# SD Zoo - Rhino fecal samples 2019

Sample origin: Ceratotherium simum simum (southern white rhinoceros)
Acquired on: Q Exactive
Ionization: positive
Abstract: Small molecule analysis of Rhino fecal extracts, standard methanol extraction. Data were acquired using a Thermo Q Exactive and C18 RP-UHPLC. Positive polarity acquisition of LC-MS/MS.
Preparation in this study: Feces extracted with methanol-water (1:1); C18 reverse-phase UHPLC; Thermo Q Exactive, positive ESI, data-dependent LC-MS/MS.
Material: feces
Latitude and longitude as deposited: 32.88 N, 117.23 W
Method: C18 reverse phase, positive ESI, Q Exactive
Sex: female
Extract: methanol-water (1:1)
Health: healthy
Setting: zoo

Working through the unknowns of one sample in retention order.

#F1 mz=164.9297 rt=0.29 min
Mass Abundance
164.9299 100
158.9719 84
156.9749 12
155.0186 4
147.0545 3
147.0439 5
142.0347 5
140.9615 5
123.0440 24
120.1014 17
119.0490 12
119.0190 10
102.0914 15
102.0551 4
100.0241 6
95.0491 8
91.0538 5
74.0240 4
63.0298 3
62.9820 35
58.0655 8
Formula: undetermined. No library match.

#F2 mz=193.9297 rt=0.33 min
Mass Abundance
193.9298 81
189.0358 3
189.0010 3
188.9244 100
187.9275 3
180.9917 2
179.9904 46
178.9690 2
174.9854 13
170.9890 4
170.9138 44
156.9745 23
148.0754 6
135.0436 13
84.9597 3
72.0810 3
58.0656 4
Reads as inorganic or metal-containing ion. Estimated probability 0.80.

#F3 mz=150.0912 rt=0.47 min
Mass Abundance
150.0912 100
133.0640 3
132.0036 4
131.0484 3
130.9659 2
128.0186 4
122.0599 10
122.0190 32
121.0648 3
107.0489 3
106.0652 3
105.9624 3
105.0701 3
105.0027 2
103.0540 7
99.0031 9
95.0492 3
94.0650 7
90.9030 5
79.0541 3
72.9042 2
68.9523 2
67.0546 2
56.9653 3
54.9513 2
The ion is C9H12NO+.

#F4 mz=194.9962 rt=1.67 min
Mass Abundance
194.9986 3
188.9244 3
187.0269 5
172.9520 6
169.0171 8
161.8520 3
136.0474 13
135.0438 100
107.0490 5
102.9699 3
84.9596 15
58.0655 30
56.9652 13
Formula: undetermined. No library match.

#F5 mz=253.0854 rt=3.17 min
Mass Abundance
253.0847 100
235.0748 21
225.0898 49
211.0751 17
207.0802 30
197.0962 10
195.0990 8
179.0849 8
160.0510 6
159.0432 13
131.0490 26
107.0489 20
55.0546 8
The ion is C16H13O3+. Estimated probability 1.00.
Fragment ions: 253.0847 C16H13O3+ (precursor) | 235.0748 C16H11O2+ | 211.0751 C14H11O2+ | 207.0802 C15H11O+ | 197.0962 C14H13O+ | 179.0849 C14H11+ | 160.0510 C10H8O2+• | 159.0432 C10H7O2+ | 131.0490 C9H7O+ | 107.0489 C7H7O+ | 55.0546 C4H7+

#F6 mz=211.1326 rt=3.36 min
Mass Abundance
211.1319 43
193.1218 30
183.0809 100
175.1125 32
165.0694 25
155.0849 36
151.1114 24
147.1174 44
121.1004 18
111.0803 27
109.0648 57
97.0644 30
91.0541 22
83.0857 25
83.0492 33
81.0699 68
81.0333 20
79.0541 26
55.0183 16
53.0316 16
The ion is C12H19O3+. Estimated probability 1.00.
Fragment ions: 211.1319 C12H19O3+ (precursor) | 193.1218 C12H17O2+ | 175.1125 C12H15O+ | 151.1114 C10H15O+ | 147.1174 C11H15+ | 121.1004 C9H13+ | 111.0803 C7H11O+ | 109.0648 C7H9O+ | 97.0644 C6H9O+ | 91.0541 C7H7+ | 83.0857 C6H11+ | 83.0492 C5H7O+ | 81.0699 C6H9+ | 81.0333 C5H5O+ | 79.0541 C6H7+ | 55.0183 C3H3O+

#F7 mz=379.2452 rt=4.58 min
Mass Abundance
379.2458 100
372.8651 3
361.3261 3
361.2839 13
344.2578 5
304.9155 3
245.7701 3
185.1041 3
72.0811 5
Tentative composition C20H36NaO5+. The call may need more than this one scan.

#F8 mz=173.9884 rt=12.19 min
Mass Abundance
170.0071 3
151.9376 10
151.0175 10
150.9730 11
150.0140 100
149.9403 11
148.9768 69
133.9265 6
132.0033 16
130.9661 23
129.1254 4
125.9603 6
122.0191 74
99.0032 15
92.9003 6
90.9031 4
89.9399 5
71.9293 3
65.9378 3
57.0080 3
Reads as inorganic or metal-containing ion. Estimated probability 0.80.
